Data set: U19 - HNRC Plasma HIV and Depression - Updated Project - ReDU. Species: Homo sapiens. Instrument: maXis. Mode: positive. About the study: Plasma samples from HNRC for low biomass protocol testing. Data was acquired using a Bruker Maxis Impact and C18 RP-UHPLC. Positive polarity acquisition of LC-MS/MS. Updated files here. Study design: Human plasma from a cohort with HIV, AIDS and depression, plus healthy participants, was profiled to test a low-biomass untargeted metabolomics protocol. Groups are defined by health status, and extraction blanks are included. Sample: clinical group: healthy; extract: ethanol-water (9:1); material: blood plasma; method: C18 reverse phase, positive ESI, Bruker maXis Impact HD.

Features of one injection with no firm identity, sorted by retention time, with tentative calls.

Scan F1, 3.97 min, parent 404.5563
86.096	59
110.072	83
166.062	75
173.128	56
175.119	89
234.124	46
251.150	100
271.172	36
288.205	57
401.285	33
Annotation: Small ions: 110.072 C5H8N3+, 86.096 C5H12N+.

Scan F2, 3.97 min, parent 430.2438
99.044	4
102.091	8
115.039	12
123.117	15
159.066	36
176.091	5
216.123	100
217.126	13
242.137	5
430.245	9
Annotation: [M+H]+ of C21H35NO8, probably COC(=O)CCC(=O)OCCN1C(C)(C)CC(OC(=O)CCC(=O)OC)CC1(C)C. Class: Carboxylic acids and derivatives. Confidence 0.78.
Assigned peaks: 99.044 = C5H7O2+; 102.091 = C5H12NO+; 115.039 = C5H7O3+; 123.117 = C9H15+; 159.066 = C7H11O4+; 176.091 = C7H14NO4+; 216.123 = C10H18NO4+; 430.245 = C21H36NO8+ (precursor)
Ranked candidates for C21H35NO8 [M+H]+: COC(=O)CCC(=O)OCCN1C(C)(C)CC(OC(=O)CCC(=O)OC)CC1(C)C: 0.78; none of these: 0.22

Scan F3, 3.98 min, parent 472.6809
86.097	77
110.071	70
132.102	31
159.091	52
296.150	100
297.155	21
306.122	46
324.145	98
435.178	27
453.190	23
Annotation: Small ions: 159.091 C10H11N2+, 132.102 C6H14NO2+, 110.071 C5H8N3+, 86.097 C5H12N+.

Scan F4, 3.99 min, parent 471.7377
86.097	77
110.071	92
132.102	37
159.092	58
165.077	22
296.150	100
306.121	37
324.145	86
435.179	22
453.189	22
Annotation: Small ions: 159.092 C10H11N2+, 132.102 C6H14NO2+, 110.071 C5H8N3+, 86.097 C5H12N+.

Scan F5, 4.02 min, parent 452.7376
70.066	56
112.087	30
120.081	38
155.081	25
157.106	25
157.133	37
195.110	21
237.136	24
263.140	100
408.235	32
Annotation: Small ions: 155.081 C7H11N2O2+, 120.081 C8H10N+, 112.087 C5H10N3+, 70.066 C4H8N+.

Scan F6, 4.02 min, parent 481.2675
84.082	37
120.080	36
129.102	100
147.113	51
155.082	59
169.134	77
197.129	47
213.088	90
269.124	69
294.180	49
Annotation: Small ions: 169.134 C9H17N2O+, 155.082 C7H11N2O2+, 147.113 C6H15N2O2+, 129.102 C6H13N2O+.

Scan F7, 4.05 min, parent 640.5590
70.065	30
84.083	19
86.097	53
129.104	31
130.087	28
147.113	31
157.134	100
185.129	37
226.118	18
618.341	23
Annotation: Small ions: 157.134 C8H17N2O+, 147.113 C6H15N2O2+, 130.087 C6H12NO2+, 86.097 C5H12N+, 70.065 C4H8N+.

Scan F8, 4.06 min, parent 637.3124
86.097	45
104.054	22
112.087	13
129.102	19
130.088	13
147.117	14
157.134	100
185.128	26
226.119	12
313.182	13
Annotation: Small ions: 157.134 C8H17N2O+, 147.117 C11H15+, 112.087 C5H10N3+, 86.097 C5H12N+.
